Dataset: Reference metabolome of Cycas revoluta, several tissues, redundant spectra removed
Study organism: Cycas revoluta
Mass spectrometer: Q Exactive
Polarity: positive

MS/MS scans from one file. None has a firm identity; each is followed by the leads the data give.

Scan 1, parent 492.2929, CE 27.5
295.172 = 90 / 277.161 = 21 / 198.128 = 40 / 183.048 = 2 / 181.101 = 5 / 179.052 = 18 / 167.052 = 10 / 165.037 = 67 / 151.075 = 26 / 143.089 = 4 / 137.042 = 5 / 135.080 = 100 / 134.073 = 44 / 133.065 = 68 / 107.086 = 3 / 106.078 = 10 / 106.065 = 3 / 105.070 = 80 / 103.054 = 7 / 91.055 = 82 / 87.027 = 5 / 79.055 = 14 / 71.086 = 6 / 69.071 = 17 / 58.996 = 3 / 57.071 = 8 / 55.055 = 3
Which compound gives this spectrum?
Fragments with one fitting formula: 135.080 C9H11O+, 105.070 C8H9+, 103.054 C8H7+, 91.055 C7H7+, 79.055 C6H7+, 71.086 C5H11+, 69.071 C5H9+. Formula candidates: C31H42NO2S+ (score 0.17, explains 97%).

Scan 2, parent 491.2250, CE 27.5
491.223 = 100 <C24H36NaO9+ (precursor)> / 473.214 = 21 <C24H34NaO8+ (H2O lost)> / 429.228 = 1 / 384.018 = 1 / 329.267 = 1 / 317.207 = 2 / 316.202 = 1 / 187.110 = 1 <C11H16NaO+> / 137.060 = 2 <C8H9O2+> / 135.117 = 1 <C10H15+> / 109.101 = 1 <C8H13+> / 105.070 = 2 <C8H9+> / 105.031 = 2 <C5H6NaO+> / 97.028 = 1 <C5H5O2+> / 95.086 = 2 <C7H11+> / 95.049 = 1 <C6H7O+> / 93.070 = 4 <C7H9+> / 91.055 = 2 <C7H7+> / 85.029 = 4 <C4H5O2+> / 83.086 = 1 <C6H11+> / 81.070 = 4 <C6H9+> / 81.034 = 2 <C5H5O+> / 79.054 = 2 <C6H7+> / 69.070 = 2 <C5H9+> / 69.034 = 4 <C4H5O+> / 67.055 = 5 <C5H7+> / 57.034 = 1 <C3H5O+> / 55.055 = 2 <C4H7+>
Annotation?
C24H36NaO9+; most likely C24H36O9 as [M+Na]+. No structure assigned. Estimated probability 0.85.

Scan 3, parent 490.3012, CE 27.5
293.211 = 92 <C18H29O3+> / 275.200 = 59 / 257.190 = 34 <C18H25O+> / 245.189 = 25 / 187.148 = 27 <C14H19+> / 171.116 = 25 <C13H15+> / 159.116 = 31 <C12H15+> / 157.101 = 35 <C12H13+> / 147.117 = 26 <C11H15+> / 145.101 = 67 <C11H13+> / 145.086 = 53 <C7H13O3+> / 143.086 = 37 <C11H11+> / 133.101 = 48 <C10H13+> / 131.085 = 46 <C10H11+> / 119.086 = 58 <C9H11+> / 113.096 = 27 <C7H13O+> / 109.102 = 26 <C8H13+> / 107.086 = 45 <C8H11+> / 105.070 = 73 <C8H9+> / 95.086 = 60 <C7H11+> / 93.070 = 56 <C7H9+> / 91.055 = 29 <C7H7+> / 85.065 = 100 <C5H9O+> / 85.029 = 25 <C4H5O2+> / 81.070 = 46 <C6H9+> / 71.050 = 64 <C4H7O+> / 67.055 = 34 <C5H7+> / 55.055 = 32 <C4H7+>
What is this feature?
Best ion formula, uncertain: C24H44NO9+. Estimated probability 0.58.

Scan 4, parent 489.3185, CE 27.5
489.316 = 100 <C27H46NaO6+ (precursor)> / 317.208 = 1 <C18H30NaO3+> / 195.099 = 3 <C9H16NaO3+> / 119.086 = 1 <C9H11+> / 109.101 = 1 <C8H13+> / 107.086 = 1 <C8H11+> / 105.070 = 2 <C8H9+> / 95.086 = 2 <C7H11+> / 93.070 = 1 <C7H9+> / 91.055 = 2 <C7H7+> / 81.070 = 5 <C6H9+> / 79.055 = 2 <C6H7+> / 69.070 = 1 <C5H9+> / 67.055 = 2 <C5H7+> / 55.055 = 1 <C4H7+>
Which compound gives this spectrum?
Best ion formula, uncertain: C27H46NaO6+. Estimated probability 0.51.

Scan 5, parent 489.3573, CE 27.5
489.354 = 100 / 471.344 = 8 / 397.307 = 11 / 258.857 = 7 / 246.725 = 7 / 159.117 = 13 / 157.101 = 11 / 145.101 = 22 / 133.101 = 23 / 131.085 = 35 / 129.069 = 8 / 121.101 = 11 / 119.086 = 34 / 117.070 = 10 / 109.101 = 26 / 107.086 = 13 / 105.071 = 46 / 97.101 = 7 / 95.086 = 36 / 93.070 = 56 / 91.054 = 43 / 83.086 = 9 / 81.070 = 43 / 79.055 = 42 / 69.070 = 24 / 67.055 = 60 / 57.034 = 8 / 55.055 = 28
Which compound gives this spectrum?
Fragments with one fitting formula: 159.117 C12H15+, 157.101 C12H13+, 145.101 C11H13+, 133.101 C10H13+, 131.085 C10H11+, 129.069 C10H9+, 121.101 C9H13+, 119.086 C9H11+, 117.070 C9H9+, 109.101 C8H13+, 107.086 C8H11+, 105.071 C8H9+, 97.101 C7H13+, 95.086 C7H11+, 93.070 C7H9+, 91.054 C7H7+, 83.086 C6H11+, 81.070 C6H9+, 79.055 C6H7+, 69.070 C5H9+, 57.034 C3H5O+.

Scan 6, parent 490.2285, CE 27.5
275.200 = 3 / 257.190 = 3 / 183.116 = 4 / 173.133 = 3 / 165.091 = 7 <C10H13O2+> / 157.101 = 3 / 147.065 = 10 <C6H11O4+> / 145.101 = 4 <C11H13+> / 137.059 = 4 <C8H9O2+> / 133.101 = 3 / 129.054 = 26 <C6H9O3+> / 124.052 = 3 / 119.085 = 3 / 113.096 = 10 <C7H13O+> / 111.044 = 3 / 107.086 = 3 / 105.070 = 5 <C8H9+> / 97.029 = 4 / 95.086 = 3 / 87.045 = 3 / 85.065 = 14 <C5H9O+> / 85.029 = 100 <C4H5O2+> / 83.050 = 7 <C5H7O+> / 75.045 = 4 <C3H7O2+> / 71.050 = 88 <C4H7O+> / 67.055 = 4 / 57.034 = 14 <C3H5O+> / 55.055 = 3
What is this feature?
Tentatively Eugenol rutinoside, C=CCc1ccc(OC2OC(COC3OC(C)C(O)C(O)C3O)C(O)C(O)C2O)c(OC)c1 or a related isomer (C22H32O11, [M+NH4]+). Estimated probability 0.52.
Ranked candidates for C22H32O11 [M+NH4]+: Eugenol rutinoside, C=CCc1ccc(OC2OC(COC3OC(C)C(O)C(O)C3O)C(O)C(O)C2O)c(OC)c1 (0.35); something else (0.65)

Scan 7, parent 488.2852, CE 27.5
453.246 = 51 / 435.237 = 77 <C24H35O7+ (2 H2O + NH3 lost)> / 417.226 = 100 <C24H33O6+ (H9NO3 lost)> / 399.215 = 36 / 325.127 = 94 / 243.101 = 26 <C15H15O3+> / 233.116 = 22 / 215.106 = 22 <C14H15O2+> / 147.117 = 11 <C11H15+> / 131.086 = 25 <C10H11+> / 121.101 = 23 <C9H13+> / 119.086 = 30 <C9H11+> / 109.102 = 19 <C8H13+> / 107.086 = 27 <C8H11+> / 105.070 = 56 <C8H9+> / 95.086 = 30 <C7H11+> / 95.049 = 22 <C6H7O+> / 95.013 = 18 <C5H3O2+> / 93.070 = 45 <C7H9+> / 91.055 = 54 <C7H7+> / 85.102 = 24 <C6H13+> / 81.071 = 62 <C6H9+> / 81.034 = 19 <C5H5O+> / 79.055 = 41 <C6H7+> / 69.070 = 23 <C5H9+> / 67.055 = 60 <C5H7+> / 55.055 = 34 <C4H7+> / 55.019 = 21 <C3H3O+>
Annotation?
C24H42NO9+; most likely C24H38O9 as [M+NH4]+. No structure assigned. Estimated probability 0.83.

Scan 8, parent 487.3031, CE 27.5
487.302 = 100 <C27H44NaO6+ (precursor)> / 315.194 = 2 <C18H28NaO3+> / 297.186 = 1 / 99.075 = 1 / 95.086 = 1 <C7H11+> / 81.070 = 1 <C6H9+> / 67.055 = 1 <C5H7+> / 57.070 = 1 <C4H9+>
Identity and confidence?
Best ion formula, uncertain: C27H44NaO6+. Estimated probability 0.83.
